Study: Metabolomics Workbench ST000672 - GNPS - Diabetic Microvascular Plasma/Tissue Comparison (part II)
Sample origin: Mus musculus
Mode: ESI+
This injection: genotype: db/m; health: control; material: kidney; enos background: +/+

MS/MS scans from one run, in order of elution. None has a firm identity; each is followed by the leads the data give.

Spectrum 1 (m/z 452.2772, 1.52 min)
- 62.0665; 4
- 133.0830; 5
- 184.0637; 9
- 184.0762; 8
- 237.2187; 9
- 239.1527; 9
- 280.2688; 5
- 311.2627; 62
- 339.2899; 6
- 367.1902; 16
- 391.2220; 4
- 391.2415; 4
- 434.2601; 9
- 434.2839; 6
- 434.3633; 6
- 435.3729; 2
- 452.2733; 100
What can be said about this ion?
Ion formula probably C21H43NO7P+.

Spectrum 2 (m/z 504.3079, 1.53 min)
- 104.1050; 5
- 131.0877; 3
- 147.1138; 2
- 166.0515; 3
- 181.0304; 3
- 184.0733; 11
- 216.0654; 2
- 332.2912; 2
- 363.2907; 100 [C23H39O3+]
- 405.3560; 4
- 444.2512; 3
- 445.2840; 11
- 445.2950; 3
- 486.3027; 11
- 487.3350; 2
- 504.3046; 81 [precursor]
Best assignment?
Ion formula probably C25H47NO7P+. A better scan would help confirm this.

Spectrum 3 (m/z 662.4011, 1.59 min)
- 184.0733; 15
- 478.3281; 1
- 479.3294; 3 [C28H48O4P+]
- 585.2794; 1
- 603.3243; 14
- 604.3918; 1
- 618.3682; 1
- 644.3833; 1
- 662.3998; 100 [precursor]
What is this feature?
Ion formula probably C33H61NO10P+.

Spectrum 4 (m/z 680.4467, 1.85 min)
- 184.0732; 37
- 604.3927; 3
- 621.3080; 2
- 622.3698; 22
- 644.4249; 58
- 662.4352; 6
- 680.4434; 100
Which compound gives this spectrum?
Mass differences fit 2 H2O to 644.4249. Formula candidates: C34H67NO10P+, score 0.67. The first would be C34H66NO10P as [M+H]+. If C34H67NO10P+: peaks explained: 662.4352 C34H65NO9P+, 644.4249 C34H63NO8P+, 622.3698 C30H57NO10P+, 604.3927 C31H59NO8P+.

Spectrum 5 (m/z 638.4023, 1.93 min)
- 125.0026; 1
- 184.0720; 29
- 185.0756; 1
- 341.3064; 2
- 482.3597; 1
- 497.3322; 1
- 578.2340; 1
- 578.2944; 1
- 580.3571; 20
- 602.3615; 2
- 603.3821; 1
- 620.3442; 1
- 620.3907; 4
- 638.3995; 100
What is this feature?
Formula candidates: C31H61NO10P+, score 0.66. The first would be C31H60NO10P as [M+H]+. If C31H61NO10P+: assigned ions: 620.3907 C31H59NO9P+, 580.3571 C28H55NO9P+, 341.3064 C21H41O3+.

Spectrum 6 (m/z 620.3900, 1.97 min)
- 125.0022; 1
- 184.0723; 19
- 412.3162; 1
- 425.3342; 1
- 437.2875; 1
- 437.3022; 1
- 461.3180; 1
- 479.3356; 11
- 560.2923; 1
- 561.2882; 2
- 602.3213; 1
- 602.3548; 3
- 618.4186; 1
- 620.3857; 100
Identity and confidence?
Formula candidates: C31H59NO9P+, score 0.16.

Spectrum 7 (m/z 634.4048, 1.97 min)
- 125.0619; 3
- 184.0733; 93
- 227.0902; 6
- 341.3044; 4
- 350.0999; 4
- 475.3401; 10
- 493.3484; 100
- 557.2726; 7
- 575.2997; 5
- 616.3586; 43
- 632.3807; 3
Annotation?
Ion formula probably C32H61NO9P+.

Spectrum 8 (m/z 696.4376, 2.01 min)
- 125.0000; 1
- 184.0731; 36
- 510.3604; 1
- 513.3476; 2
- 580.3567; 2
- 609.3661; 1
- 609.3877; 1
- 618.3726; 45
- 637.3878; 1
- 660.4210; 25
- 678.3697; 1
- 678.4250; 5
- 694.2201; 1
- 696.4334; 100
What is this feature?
Mass differences fit 2 H2O to 660.4210. Formula candidates: C41H63NO6P+, score 0.29.

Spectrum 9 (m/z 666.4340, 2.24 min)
- 146.9820; 5
- 184.0728; 100
- 185.0743; 4
- 482.3560; 8
- 483.3353; 4
- 483.3614; 5 [C28H52O4P+]
- 489.3692; 5 [C27H54O5P+]
- 509.3855; 6 [C30H53O6+]
- 525.3588; 15 [C26H54O8P+]
- 562.3137; 4
- 606.3798; 8 [C30H57NO9P+]
- 607.3315; 18
- 608.3899; 75 [C30H59NO9P+]
- 623.3251; 11
- 630.4085; 7 [C33H61NO8P+]
- 631.4225; 7
- 648.4164; 19
- 664.3051; 5
Annotation?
Ion formula probably C33H65NO10P+. Class: Glycerophospholipids.

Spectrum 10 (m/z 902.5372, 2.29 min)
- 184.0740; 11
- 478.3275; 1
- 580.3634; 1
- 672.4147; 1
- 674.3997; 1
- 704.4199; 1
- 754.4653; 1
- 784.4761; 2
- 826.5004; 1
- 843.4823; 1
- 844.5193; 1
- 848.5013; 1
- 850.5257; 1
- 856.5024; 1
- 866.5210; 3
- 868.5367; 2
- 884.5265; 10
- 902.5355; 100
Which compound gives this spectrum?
Mass differences fit H2O to 884.5265, 2 H2O to 866.5210.

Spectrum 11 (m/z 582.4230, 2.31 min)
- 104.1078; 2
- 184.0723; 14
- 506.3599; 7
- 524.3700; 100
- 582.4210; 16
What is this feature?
Formula candidates: C35H56N3O4+, score 0.10.

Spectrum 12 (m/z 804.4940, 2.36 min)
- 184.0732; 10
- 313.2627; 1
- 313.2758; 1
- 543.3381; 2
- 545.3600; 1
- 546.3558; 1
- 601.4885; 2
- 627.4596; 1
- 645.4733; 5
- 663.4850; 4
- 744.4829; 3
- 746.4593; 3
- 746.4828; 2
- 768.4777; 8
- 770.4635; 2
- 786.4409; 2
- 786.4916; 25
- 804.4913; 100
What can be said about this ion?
Mass differences fit H2O to 786.4916, 2 H2O to 768.4777.

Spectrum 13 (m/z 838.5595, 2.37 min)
- 184.0717; 97
- 313.2718; 12 [C19H37O3+]
- 524.3722; 17
- 546.3591; 16 [C28H53NO7P+]
- 655.4081; 16
- 679.4947; 9
- 720.4109; 16
- 768.4861; 13 [C41H71NO10P+]
- 779.3972; 23
- 779.4423; 11
- 794.5654; 100 [C45H81NO8P+]
- 802.4775; 12
- 802.4973; 8
- 808.5320; 9
- 820.4554; 8
- 820.4758; 15
- 820.5132; 22
- 820.5377; 37
Which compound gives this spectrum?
Ion formula probably C46H81NO10P+.

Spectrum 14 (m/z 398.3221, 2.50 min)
- 81.0713; 4
- 93.0703; 5 [C7H9+]
- 95.0867; 6 [C7H11+]
- 121.1014; 7 [C9H13+]
- 131.0846; 5 [C10H11+]
- 135.1173; 5 [C10H15+]
- 145.1012; 5 [C11H13+]
- 173.1329; 5 [C13H17+]
- 177.1633; 4 [C13H21+]
- 187.1458; 5
- 191.1779; 5
- 205.1948; 4 [C15H25+]
- 271.2419; 26 [C20H31+]
- 289.2527; 71 [C20H33O+]
- 309.2784; 6 [C20H37O2+]
- 363.2881; 33 [C23H39O3+]
- 381.2986; 100 [C23H41O4+]
- 398.3269; 67 [precursor]
What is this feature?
Ion C23H44NO4+, likely [M+NH4]+ of C23H40O4; structure open. Class: Glycerolipids.

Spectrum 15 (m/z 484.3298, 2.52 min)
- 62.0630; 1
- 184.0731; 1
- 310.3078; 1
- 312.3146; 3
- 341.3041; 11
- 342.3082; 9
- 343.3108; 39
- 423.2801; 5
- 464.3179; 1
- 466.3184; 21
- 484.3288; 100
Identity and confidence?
Mass differences fit C2H8NO4P to 343.3108.

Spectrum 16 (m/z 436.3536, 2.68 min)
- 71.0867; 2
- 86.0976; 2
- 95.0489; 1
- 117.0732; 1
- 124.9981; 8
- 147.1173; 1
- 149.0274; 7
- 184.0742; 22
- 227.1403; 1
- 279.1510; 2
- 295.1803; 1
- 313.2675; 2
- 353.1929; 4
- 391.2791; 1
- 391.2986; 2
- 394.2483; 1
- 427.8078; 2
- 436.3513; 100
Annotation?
Small ions: 86.0976 C5H12N+, 71.0867 C5H11+.

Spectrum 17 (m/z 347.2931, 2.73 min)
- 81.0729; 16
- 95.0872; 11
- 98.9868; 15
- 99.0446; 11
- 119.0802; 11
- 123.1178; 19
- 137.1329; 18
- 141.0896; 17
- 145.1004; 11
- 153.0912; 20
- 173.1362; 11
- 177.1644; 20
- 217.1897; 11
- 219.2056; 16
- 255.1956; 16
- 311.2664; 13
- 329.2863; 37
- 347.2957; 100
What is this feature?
Formula candidates: C23H39O2+, score 0.90. If C23H39O2+: assigned ions: 329.2863 C23H37O+, 177.1644 C13H21+, 153.0912 C9H13O2+, 145.1004 C11H13+, 137.1329 C10H17+, 123.1178 C9H15+, 99.0446 C5H7O2+.

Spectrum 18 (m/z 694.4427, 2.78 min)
- 184.0764; 2
- 511.3714; 28
- 553.4416; 2
- 579.5366; 2
- 634.3976; 1
- 635.3637; 44 [C33H57NaO8P+]
- 636.4067; 1
- 694.4402; 100 [precursor]
Best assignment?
Ion C36H66NNaO8P+, likely [M+Na]+ of C36H66NO8P; structure open. Class: Glycerophospholipids.

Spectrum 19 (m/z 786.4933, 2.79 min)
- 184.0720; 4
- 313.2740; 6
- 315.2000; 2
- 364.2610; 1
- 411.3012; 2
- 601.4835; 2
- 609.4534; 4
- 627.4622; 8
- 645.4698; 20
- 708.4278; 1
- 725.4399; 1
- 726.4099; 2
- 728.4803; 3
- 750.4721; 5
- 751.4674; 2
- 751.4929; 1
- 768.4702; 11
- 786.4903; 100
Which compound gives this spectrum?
Ion formula probably C41H73NO11P+.

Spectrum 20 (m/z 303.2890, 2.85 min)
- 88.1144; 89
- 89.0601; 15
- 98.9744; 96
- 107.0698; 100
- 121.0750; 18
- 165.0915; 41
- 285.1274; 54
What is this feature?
Small ions: 107.0698 C4H11O3+, 89.0601 C4H9O2+.

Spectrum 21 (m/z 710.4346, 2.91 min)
- 184.0723; 3
- 527.3672; 18
- 651.3603; 35 [C33H57NaO9P+]
- 692.4305; 1
- 710.4306; 100 [precursor]
Best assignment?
Tentatively the lipid PC 28:3;O (C36H66NO9P, [M+Na]+). A better scan would help confirm this.

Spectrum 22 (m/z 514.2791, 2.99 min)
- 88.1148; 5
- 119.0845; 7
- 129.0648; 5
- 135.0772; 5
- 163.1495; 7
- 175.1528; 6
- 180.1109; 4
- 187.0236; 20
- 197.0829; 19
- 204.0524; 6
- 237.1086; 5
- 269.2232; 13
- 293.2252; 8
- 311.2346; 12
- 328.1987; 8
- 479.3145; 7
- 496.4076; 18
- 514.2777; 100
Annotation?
Small ions: 163.1495 C12H19+.

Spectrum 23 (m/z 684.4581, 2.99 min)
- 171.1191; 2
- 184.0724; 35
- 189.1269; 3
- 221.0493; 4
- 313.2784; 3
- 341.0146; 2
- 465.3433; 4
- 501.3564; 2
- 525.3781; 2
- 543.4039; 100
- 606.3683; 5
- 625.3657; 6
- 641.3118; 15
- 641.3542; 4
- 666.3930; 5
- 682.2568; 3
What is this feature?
Ion C37H67NO8P+, likely [M+H]+ of C37H66NO8P; structure open.

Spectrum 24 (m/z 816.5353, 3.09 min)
- 184.0737; 10
- 351.3078; 1
- 472.2653; 1 [C20H43NO9P+]
- 618.4061; 1
- 657.4644; 1 [C40H66O5P+]
- 657.5024; 1
- 675.4738; 1 [C40H68O6P+]
- 736.4956; 1
- 738.4523; 1
- 738.4761; 1
- 740.4847; 2 [C40H71NO9P+]
- 748.5269; 1
- 757.4365; 1
- 780.4996; 2
- 782.5339; 3
- 798.4737; 3
- 798.5296; 11 [C43H77NO10P+]
- 816.5325; 100 [precursor]
Best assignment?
Ion formula probably C43H79NO11P+.

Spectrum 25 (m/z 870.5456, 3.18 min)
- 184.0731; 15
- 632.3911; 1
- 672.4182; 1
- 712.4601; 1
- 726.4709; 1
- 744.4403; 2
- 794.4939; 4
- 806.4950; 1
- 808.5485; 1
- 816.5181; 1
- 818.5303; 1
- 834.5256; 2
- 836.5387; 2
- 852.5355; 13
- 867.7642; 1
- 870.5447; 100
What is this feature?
Mass differences fit H2O to 852.5355, 2 H2O to 834.5256.
